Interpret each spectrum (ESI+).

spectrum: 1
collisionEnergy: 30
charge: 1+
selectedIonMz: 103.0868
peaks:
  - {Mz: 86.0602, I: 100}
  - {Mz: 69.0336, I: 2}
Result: Likely Gabamide, NCCCC(N)=O (C4H10N2O, [M+H]+). Class: Carboxylic acids and derivatives. Observed at 7.4 min.
Candidates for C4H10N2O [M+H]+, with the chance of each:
  0.79 Gabamide, NCCCC(N)=O
  0.21 not listed
Annotated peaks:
  86.0602 C4H8NO+ (NH3 lost)

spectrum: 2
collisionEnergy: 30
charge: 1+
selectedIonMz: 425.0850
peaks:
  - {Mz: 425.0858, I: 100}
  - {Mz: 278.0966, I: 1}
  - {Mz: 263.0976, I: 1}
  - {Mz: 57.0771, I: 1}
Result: Composition C17H22KO10+; not identified further. This ion alone may not settle the call. Observed at 7.3 min.

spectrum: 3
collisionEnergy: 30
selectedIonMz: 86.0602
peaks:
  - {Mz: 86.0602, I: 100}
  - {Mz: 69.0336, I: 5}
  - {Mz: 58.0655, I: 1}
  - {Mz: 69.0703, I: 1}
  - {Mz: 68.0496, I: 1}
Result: Tentatively 2-Pyrrolidinone, OC1=NCCC1 or a related isomer (C4H7NO, [M+H]+). Observed at 7.3 min.
Candidates, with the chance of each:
  0.36 2-Pyrrolidinone, OC1=NCCC1 as [M+H]+
  0.05 gamma-Aminobutyric acid, NCCCC(=O)O as [M+H-H2O]+
  0.59 not listed
Annotated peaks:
  58.0655 C3H8N+ (CO lost)
  68.0496 C4H6N+ (H2O lost)
  69.0336 C4H5O+ (NH3 lost)
  86.0602 precursor

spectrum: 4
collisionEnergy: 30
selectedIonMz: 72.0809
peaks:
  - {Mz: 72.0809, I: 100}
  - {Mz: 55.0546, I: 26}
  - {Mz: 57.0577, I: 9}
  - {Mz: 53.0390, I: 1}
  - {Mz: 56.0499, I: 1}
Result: Likely formula C4H9N ([M+H]+, ion C4H10N+). Observed at 7.3 min.
Candidates, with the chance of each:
  0.25 Pyrrolidine, C1CCNC1 as [M+H]+
  0.05 1-amino-2-methylpropan-2-ol, CC(C)(O)CN as [M+H-H2O]+
  0.70 not listed
Annotated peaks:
  55.0546 C4H7+ (NH3 lost)
  72.0809 precursor

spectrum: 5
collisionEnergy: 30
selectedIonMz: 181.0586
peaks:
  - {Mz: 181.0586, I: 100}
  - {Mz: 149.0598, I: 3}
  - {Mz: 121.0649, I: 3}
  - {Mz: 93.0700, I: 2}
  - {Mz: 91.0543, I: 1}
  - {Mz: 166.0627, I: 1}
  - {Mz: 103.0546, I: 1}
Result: Composition C6H10N2NaO3+; not identified further. This ion alone may not settle the call. Observed at 7.4 min.

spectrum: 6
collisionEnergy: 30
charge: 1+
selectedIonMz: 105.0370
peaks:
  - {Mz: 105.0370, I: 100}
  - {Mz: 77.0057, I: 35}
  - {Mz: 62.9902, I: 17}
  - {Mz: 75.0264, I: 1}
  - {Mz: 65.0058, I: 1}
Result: Likely formula C4H8OS ([M+H]+, ion C4H9OS+). Observed at 7.4 min.
Candidates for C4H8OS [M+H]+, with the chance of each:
  0.38 tetrahydrothiophene 1-oxide, O=S1CCCC1
  0.62 not listed
Annotated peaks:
  62.9902 CH3OS+ (C3H6 lost)
  77.0057 C2H5OS+ (C2H4 lost)
  105.0370 precursor

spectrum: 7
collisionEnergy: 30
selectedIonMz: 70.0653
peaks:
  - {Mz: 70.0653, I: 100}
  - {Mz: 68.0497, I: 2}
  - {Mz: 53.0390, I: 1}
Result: Composition C4H8N+; not identified further. Observed at 7.3 min.

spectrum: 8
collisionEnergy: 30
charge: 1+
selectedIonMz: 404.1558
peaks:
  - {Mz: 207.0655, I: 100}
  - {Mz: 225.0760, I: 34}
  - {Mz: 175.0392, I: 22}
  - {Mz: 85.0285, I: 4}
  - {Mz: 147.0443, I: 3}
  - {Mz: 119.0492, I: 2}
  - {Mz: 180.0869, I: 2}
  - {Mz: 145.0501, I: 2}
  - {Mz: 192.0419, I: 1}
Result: Tentatively Sinapic acid O-glucoside, COc1cc(C=CC(=O)O)cc(OC)c1OC1OC(CO)C(O)C(O)C1O or a related isomer (C17H22O10, [M+NH4]+). Observed at 7.3 min.
Candidates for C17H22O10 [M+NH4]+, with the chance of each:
  0.26 Sinapic acid O-glucoside, COc1cc(C=CC(=O)O)cc(OC)c1OC1OC(CO)C(O)C(O)C1O
  0.26 Sinapoylhexoside, COc1cc(C=CC(=O)OC2OC(CO)C(O)C(O)C2O)cc(OC)c1O
  0.48 not listed
Annotated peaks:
  175.0392 C10H7O3+
  207.0655 C11H11O4+ (C6H15NO6 lost)
  225.0760 C11H13O5+ (C6H13NO5 lost)

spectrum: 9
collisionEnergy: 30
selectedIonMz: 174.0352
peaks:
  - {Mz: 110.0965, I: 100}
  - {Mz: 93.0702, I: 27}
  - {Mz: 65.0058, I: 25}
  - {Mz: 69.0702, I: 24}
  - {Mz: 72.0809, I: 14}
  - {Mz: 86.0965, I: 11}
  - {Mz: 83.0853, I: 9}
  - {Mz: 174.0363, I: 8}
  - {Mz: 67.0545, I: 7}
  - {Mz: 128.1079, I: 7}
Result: Composition C5H13KNOS+; not identified further. This ion alone may not settle the call. Observed at 7.3 min.

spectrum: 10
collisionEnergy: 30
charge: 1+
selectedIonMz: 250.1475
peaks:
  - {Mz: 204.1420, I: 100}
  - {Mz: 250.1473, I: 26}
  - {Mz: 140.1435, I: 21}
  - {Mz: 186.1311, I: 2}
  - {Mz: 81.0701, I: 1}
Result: Tentatively (9-amino-9-carboxynonyl)-methyl-oxidosulfanium, C[S+]([O-])CCCCCCCCC(N)C(=O)O (C11H23NO3S, [M+H]+). Observed at 7.3 min.
Candidates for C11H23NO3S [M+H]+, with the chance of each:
  0.51 (9-amino-9-carboxynonyl)-methyl-oxidosulfanium, C[S+]([O-])CCCCCCCCC(N)C(=O)O
  0.03 N-hydroxyhexahomomethionine, CSCCCCCCCCC(NO)C(=O)O
  0.46 not listed
Annotated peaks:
  140.1435 C9H18N+ (C2H6O3S lost)
  204.1420 C10H22NOS+ (CH2O2 lost)
  250.1473 precursor

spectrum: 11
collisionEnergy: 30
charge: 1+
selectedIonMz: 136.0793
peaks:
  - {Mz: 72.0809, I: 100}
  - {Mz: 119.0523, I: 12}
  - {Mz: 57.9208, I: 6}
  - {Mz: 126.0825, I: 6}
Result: Likely formula C5H13NOS ([M+H]+, ion C5H14NOS+). Observed at 7.3 min.
Candidates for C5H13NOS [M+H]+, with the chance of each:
  0.07 1-methylsulfinylbutan-1-amine, CCCC(N)S(C)=O
  0.05 4-methylsulfinylbutan-1-amine, CS(=O)CCCCN
  0.88 not listed
Annotated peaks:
  72.0809 C4H10N+ (CH4OS lost)
  119.0523 C5H11OS+ (NH3 lost)

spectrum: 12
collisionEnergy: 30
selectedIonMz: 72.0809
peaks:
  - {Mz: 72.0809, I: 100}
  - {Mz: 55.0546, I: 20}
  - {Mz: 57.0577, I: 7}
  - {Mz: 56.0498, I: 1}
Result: Tentative composition C4H10N+. Observed at 7.3 min.
Annotated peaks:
  55.0546 C4H7+ (NH3 lost)
  56.0498 C3H6N+ (CH4 lost)
  72.0809 precursor

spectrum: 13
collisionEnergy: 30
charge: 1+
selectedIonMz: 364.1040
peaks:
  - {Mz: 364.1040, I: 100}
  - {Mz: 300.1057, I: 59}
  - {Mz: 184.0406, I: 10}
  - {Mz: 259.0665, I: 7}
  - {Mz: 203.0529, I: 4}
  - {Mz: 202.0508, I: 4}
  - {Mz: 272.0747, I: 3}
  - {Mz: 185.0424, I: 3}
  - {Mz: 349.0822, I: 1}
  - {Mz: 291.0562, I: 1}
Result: Likely formula C12H23NO8S ([M+Na]+, ion C12H23NNaO8S+). Observed at 7.4 min.
Candidates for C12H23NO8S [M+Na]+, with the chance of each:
  0.15 C[S+]([O-])CCCC(N)C(=O)OC1OC(CO)C(O)C(O)C1O (in silico)
  0.85 not listed
Annotated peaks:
  184.0406 C6H11NNaO2S+ (C6H12O6 lost)
  202.0508 C6H13NNaO3S+ (C6H10O5 lost)
  203.0529 C6H12NaO6+ (C6H11NO2S lost)
  272.0747 C9H15NNaO7+ (C3H8OS lost)
  300.1057 C11H19NNaO7+ (CH4OS lost)
  364.1040 precursor

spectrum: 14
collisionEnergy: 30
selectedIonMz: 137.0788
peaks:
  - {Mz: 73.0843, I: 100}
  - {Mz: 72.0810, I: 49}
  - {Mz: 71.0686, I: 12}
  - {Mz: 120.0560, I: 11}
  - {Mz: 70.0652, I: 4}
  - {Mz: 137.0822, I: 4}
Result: Fragments with one fitting formula: 72.0810 C4H10N+. No confident formula. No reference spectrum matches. The spectrum may be mixed. Observed at 7.3 min.

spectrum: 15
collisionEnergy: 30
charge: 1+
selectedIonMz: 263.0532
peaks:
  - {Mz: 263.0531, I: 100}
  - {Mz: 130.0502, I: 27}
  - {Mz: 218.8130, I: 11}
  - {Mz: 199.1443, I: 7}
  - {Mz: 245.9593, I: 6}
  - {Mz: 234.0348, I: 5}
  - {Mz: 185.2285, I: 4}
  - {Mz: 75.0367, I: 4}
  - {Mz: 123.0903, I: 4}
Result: Tentative composition C6H16O9P+. Observed at 7.4 min.

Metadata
Species: Arabidopsis thaliana
Instrument: Thermo Q Exactive HF hybrid Orbitrap
Sample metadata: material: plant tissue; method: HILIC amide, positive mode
Title: Arabidopsis Nit1 knockout metabolomics
